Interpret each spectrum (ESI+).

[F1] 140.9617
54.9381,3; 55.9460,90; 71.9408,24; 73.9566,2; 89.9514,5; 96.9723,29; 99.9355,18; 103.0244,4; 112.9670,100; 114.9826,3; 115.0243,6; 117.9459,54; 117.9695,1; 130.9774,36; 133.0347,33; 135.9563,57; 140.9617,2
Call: Likely inorganic or metal-containing ion. (p = 0.80). It comes off at 36 s.

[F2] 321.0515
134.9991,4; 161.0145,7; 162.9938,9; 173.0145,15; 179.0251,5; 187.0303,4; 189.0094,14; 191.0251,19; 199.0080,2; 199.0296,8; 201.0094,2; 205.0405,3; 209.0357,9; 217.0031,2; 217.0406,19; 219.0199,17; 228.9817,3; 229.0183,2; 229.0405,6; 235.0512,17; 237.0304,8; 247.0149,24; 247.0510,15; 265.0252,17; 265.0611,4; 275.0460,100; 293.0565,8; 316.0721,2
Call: Mass differences fit CH2O2 to 275.0460, C2H2O3 to 247.0510, C3H2O3 to 235.0512, C5H8O4 to 189.0094. Ranked ion formulas (unconfirmed): C12H14N2NaO5S+ (93% of fragment height). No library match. It comes off at 36 s.

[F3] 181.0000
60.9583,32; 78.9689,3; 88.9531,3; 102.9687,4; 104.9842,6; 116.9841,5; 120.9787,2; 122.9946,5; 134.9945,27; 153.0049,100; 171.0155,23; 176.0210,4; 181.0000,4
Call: Mass differences fit CO to 153.0049, CH2O2 to 134.9945. No confident formula. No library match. It comes off at 36 s.

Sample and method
Organism or sample type: Synechococcus elongatus
MS platform: Q Exactive HF
Preparation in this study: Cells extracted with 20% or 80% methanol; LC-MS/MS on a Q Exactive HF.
Genotype: wild type
Strain: PCC 7942
Extract: 80% methanol
Study: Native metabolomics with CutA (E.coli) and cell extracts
